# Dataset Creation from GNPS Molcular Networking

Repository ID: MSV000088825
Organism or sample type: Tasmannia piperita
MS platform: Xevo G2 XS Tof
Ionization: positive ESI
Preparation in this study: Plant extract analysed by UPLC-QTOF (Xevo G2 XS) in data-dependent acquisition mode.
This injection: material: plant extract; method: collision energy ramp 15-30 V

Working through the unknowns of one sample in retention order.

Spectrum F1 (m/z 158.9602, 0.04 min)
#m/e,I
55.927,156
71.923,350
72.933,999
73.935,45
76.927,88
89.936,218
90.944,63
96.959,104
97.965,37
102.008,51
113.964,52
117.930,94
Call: Likely inorganic or metal-containing ion.

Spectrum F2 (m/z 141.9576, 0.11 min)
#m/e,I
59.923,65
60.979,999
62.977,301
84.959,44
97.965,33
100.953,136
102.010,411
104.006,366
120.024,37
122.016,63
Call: Likely inorganic or metal-containing ion.

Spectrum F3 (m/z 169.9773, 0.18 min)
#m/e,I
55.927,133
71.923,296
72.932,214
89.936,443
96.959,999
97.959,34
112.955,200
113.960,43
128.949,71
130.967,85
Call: Likely inorganic or metal-containing ion.

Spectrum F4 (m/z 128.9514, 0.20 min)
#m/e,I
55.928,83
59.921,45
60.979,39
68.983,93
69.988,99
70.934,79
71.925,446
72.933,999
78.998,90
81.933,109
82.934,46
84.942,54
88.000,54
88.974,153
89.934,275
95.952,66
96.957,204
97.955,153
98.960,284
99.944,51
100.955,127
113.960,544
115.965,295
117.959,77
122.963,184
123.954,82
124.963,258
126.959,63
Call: Likely inorganic or metal-containing ion.

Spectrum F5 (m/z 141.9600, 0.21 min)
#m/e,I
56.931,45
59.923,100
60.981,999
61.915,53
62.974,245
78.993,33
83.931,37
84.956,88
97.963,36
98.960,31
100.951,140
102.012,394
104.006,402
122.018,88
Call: Likely inorganic or metal-containing ion. A better scan would help confirm this.

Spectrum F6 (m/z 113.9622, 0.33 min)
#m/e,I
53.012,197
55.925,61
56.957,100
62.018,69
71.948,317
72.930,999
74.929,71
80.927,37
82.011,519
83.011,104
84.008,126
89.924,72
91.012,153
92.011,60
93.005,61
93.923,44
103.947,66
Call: No formula scored well. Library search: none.

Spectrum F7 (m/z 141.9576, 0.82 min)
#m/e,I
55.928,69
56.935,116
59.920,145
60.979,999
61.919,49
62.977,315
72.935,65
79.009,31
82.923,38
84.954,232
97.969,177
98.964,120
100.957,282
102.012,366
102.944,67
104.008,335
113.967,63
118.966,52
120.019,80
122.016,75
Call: Likely inorganic or metal-containing ion.

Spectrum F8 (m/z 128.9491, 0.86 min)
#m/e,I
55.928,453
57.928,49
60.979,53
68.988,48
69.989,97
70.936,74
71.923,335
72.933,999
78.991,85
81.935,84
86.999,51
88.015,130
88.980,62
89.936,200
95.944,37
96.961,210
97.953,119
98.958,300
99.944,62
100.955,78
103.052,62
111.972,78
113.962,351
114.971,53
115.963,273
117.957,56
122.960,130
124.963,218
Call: Likely inorganic or metal-containing ion. A better scan would help confirm this.

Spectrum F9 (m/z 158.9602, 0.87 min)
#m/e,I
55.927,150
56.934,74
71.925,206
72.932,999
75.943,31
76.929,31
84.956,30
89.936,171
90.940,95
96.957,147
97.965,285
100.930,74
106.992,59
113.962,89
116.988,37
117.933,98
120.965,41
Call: Likely inorganic or metal-containing ion.

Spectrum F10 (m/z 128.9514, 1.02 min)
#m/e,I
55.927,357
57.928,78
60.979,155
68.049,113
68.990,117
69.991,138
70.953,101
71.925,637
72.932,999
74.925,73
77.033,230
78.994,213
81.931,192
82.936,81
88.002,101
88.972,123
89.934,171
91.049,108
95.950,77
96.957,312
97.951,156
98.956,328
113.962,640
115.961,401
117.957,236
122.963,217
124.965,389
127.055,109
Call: Likely inorganic or metal-containing ion.

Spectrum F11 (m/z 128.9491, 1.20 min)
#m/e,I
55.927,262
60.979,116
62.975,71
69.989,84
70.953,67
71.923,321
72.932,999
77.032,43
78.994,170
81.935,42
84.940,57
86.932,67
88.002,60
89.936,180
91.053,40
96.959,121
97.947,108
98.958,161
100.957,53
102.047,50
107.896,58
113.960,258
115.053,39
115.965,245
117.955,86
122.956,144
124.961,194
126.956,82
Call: Likely inorganic or metal-containing ion. A better scan would help confirm this.

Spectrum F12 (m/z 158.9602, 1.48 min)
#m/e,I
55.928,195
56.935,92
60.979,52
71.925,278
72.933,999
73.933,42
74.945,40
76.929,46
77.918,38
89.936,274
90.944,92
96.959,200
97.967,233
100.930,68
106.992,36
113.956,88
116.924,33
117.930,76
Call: Likely inorganic or metal-containing ion.

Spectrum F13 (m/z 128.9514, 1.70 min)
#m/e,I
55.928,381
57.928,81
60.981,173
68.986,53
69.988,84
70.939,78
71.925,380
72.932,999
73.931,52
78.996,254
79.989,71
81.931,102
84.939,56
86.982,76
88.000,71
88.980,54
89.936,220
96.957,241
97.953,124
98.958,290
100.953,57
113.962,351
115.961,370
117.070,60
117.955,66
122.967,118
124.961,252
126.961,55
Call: Likely inorganic or metal-containing ion.

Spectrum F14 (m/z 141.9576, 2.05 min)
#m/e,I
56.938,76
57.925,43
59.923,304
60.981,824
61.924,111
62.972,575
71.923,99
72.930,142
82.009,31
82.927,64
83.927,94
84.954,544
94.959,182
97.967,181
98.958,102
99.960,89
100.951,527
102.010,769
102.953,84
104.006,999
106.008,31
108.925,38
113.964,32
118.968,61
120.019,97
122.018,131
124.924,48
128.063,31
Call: Likely inorganic or metal-containing ion.

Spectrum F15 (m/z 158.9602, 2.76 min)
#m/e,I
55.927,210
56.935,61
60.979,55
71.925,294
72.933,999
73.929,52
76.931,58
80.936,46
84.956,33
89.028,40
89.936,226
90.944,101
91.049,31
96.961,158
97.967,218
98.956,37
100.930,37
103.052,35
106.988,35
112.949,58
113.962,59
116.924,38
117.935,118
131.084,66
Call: Likely inorganic or metal-containing ion.

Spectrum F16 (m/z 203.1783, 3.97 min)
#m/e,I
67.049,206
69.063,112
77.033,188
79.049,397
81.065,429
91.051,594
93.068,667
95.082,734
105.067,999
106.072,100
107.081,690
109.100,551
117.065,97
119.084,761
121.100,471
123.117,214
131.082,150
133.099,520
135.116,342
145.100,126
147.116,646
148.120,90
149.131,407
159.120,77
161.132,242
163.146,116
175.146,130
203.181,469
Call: Ion formula C15H23+; adduct and structure open. Much of the strong signal is not assigned to this ion.

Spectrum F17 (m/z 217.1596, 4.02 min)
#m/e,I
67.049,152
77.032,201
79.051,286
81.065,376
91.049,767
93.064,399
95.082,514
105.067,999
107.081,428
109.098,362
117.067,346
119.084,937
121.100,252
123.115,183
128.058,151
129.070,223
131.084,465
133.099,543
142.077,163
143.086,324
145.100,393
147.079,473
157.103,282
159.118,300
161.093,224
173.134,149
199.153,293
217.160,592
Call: No formula scored well. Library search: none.

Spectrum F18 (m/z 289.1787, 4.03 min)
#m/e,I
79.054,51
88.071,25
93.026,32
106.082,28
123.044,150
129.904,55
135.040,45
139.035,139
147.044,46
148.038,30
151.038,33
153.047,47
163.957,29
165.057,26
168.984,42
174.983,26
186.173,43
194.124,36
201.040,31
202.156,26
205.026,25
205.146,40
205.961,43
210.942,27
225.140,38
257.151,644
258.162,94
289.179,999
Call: Tentative composition C18H25O3+.

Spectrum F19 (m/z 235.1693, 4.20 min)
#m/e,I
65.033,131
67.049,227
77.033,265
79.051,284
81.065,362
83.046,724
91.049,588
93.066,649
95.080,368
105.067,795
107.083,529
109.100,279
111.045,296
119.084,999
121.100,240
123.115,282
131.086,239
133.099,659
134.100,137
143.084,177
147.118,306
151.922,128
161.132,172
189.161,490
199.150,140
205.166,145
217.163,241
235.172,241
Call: Ion formula C15H23O2+; adduct and structure open. Much of the strong signal is not assigned to this ion.
